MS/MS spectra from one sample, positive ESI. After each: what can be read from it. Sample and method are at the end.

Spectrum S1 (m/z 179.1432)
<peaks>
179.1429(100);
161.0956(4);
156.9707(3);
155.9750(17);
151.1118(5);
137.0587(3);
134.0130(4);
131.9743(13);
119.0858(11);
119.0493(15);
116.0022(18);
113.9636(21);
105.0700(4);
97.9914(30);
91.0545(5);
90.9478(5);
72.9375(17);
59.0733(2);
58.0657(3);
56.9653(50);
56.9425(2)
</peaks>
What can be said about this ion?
Best ion formula, uncertain: C12H19O+. A better scan would help confirm this. Some main peaks are unassigned, so the spectrum may be mixed. Elutes at 168 s.

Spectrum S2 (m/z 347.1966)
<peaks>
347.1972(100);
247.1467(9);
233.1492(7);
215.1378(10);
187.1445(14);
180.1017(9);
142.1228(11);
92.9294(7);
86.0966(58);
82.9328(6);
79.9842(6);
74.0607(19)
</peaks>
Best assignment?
Ranked ion formulas (unconfirmed): C19H27N2O4+ (65% of fragment height). Top candidate: [M+H]+ of C19H26N2O4. Assuming C19H27N2O4+: main product ions: 233.1492 C10H21N2O4+, 187.1445 C9H19N2O2+, 180.1017 C10H14NO2+, 142.1228 C8H16NO+, 86.0966 C5H12N+, 74.0607 C3H8NO+. Elutes at 168 s.

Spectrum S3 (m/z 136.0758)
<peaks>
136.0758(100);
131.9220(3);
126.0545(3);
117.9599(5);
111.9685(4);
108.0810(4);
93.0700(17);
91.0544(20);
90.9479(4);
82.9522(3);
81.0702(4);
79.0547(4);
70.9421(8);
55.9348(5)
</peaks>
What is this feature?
Best ion formula, uncertain: C8H10NO+. Confidence 0.89. Elutes at 169 s.
Peak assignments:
79.0547 = C6H7+
81.0702 = C6H9+
91.0544 = C7H7+
93.0700 = C7H9+
108.0810 = C7H10N+
136.0758 = precursor

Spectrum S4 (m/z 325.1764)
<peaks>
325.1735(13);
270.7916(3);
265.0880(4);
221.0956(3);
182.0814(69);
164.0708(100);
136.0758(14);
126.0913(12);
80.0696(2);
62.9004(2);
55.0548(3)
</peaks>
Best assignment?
Best ion formula, uncertain: C19H26NaO3+. This ion alone may not settle the call. Some main peaks are unassigned, so the spectrum may be mixed. Elutes at 169 s.

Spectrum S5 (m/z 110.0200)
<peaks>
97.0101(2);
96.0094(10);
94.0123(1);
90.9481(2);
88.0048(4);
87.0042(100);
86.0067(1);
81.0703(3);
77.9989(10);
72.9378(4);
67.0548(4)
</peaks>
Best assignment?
Likely magnesium adduct ion: MgC2H4N3O+. A better scan would help confirm this. Confidence 0.90. Elutes at 172 s.

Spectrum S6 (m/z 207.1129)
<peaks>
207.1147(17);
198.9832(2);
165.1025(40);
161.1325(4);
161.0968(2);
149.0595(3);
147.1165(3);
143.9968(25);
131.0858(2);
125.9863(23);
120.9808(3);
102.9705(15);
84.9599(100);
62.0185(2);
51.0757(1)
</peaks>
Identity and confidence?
Likely calcium adduct ion: CaC5H19N4O2+. Confidence 0.59. Elutes at 172 s.

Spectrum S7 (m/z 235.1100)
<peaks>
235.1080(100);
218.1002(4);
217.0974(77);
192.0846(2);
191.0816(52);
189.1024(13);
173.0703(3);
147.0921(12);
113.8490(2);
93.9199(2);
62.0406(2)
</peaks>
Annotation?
Likely formula C12H14N2O3 ([M+H]+, ion C12H15N2O3+). Confidence 0.86. Elutes at 172 s.
Peak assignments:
147.0921 = C9H11N2+
173.0703 = C10H9N2O+
189.1024 = C11H13N2O+
191.0816 = C10H11N2O2+
217.0974 = C12H13N2O2+
235.1080 = precursor

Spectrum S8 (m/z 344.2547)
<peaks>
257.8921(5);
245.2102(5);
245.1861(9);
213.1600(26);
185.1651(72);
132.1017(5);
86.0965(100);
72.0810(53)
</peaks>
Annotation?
Tentatively Val-Leu-Ile, CCC(C)C(NC(=O)C(CC(C)C)NC(=O)C(N)C(C)C)C(=O)O or a related isomer (C17H33N3O4, [M+H]+). Class: Polypeptides. Confidence 0.52. Elutes at 173 s.
Chance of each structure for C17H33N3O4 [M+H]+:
Val-Ile-Ile, CCC(C)C(NC(=O)C(NC(=O)C(N)C(C)C)C(C)CC)C(=O)O: 0.06
Val-Ile-Leu, CCC(C)C(NC(=O)C(N)C(C)C)C(=O)NC(CC(C)C)C(=O)O: 0.04
Val-Leu-Ile, CCC(C)C(NC(=O)C(CC(C)C)NC(=O)C(N)C(C)C)C(=O)O: 0.03
something else: 0.87
Peak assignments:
72.0810 = C4H10N+
86.0965 = C5H12N+
132.1017 = C6H14NO2+
185.1651 = C10H21N2O+
213.1600 = C11H21N2O2+
245.1861 = C12H25N2O3+

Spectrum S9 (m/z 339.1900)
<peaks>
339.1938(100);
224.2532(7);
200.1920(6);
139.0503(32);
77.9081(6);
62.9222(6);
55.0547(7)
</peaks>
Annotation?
By mass alone: 139.0503 C6H7N2O2+, 55.0547 C4H7+. Elutes at 174 s.

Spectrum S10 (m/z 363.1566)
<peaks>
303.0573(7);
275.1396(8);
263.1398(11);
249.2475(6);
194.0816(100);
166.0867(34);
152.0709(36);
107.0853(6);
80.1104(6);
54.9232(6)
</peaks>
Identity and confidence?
Likely formula C18H22N2O6 ([M+H]+, ion C18H23N2O6+). A better scan would help confirm this. Confidence 0.75. Elutes at 175 s.
Peak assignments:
107.0853 = C8H11+
152.0709 = C8H10NO2+
166.0867 = C9H12NO2+
194.0816 = C10H12NO3+
263.1398 = C14H19N2O3+
275.1396 = C15H19N2O3+

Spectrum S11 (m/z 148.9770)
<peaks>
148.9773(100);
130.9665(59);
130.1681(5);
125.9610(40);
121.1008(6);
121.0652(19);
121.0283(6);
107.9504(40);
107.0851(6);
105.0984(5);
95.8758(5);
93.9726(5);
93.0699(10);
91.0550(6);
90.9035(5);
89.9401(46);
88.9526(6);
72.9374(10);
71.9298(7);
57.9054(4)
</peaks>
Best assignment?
Reads as inorganic or metal-containing ion. Confidence 0.80. Elutes at 177 s.

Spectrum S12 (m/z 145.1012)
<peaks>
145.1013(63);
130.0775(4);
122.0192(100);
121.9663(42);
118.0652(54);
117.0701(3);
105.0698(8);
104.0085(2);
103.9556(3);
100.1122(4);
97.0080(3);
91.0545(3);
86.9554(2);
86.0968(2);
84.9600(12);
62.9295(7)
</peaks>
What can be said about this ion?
Best ion formula, uncertain: C11H13+. Possibly formed in the source. Some main peaks are unassigned, so the spectrum may be mixed. Elutes at 179 s.

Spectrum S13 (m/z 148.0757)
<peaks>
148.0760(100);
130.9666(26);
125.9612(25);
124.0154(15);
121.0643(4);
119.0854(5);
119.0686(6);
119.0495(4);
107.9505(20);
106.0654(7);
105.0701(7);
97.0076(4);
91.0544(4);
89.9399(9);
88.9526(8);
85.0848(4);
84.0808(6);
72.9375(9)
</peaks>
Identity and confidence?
The ion is C9H10NO+. Elutes at 180 s.

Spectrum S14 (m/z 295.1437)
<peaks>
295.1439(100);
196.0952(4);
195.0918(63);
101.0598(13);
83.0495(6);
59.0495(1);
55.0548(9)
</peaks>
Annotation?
Tentatively 5-(2-phenylbenzimidazol-1-yl)pentanoic acid, O=C(O)CCCCn1c(-c2ccccc2)nc2ccccc21 (C18H18N2O2, [M+H]+). Confidence 0.62. Elutes at 180 s.
Chance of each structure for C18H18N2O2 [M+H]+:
5-(2-phenylbenzimidazol-1-yl)pentanoic acid, O=C(O)CCCCn1c(-c2ccccc2)nc2ccccc21: 0.62
5-(acridin-9-ylamino)pentanoic acid, O=C(O)CCCCNc1c2ccccc2nc2ccccc12: 0.03
something else: 0.35
Peak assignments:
55.0548 = C4H7+
83.0495 = C5H7O+
101.0598 = C5H9O2+
195.0918 = C13H11N2+
295.1439 = precursor

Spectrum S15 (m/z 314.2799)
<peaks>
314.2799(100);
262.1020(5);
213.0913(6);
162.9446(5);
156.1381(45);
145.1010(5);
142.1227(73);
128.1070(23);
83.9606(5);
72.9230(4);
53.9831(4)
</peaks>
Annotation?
Best ion formula, uncertain: C17H36N3O2+. Confidence 0.63. Elutes at 180 s.
Peak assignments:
128.1070 = C7H14NO+
142.1227 = C8H16NO+
145.1010 = C11H13+
156.1381 = C9H18NO+
314.2799 = precursor

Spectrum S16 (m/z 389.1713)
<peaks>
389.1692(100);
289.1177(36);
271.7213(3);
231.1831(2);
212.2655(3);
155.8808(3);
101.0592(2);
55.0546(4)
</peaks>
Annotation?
Best ion formula, uncertain: C20H25N2O6+. A better scan would help confirm this. Confidence 0.58. Elutes at 182 s.
Peak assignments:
55.0546 = C4H7+
101.0592 = C5H9O2+
289.1177 = C15H17N2O4+
389.1692 = precursor

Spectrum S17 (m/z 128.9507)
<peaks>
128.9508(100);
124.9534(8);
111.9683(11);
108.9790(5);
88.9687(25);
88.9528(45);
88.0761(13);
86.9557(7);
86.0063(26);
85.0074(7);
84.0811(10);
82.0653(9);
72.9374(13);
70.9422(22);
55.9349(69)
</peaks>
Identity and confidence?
Reads as inorganic or metal-containing ion. Confidence 0.80. Elutes at 184 s.

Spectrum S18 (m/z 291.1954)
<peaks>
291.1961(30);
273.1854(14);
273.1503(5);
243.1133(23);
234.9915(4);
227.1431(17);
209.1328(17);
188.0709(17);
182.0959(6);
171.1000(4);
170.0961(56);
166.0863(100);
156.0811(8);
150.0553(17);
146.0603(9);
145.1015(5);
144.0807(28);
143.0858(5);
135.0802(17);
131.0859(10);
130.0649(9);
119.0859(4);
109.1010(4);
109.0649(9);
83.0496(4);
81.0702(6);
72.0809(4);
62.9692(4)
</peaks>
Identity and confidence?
The ion is C18H27O3+. A better scan would help confirm this. Some main peaks are unassigned, so the spectrum may be mixed. Elutes at 184 s.

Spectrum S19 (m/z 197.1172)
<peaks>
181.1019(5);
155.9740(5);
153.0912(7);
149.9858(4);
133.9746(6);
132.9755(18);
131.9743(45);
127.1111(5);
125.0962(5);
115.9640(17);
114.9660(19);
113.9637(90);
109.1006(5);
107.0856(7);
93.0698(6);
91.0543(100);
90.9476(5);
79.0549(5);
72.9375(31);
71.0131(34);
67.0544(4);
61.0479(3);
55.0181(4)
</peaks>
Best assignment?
The ion is C11H17O3+. A better scan would help confirm this. Some main peaks are unassigned, so the spectrum may be mixed. Elutes at 185 s.

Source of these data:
Species: Rattus norvegicus
Mass spectrometer: Q Exactive
Preparation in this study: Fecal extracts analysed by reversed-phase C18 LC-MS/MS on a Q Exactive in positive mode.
Material: feces
Treatment: prebiotic diet
Project: ONR Primary - Rat - fecal
Accession: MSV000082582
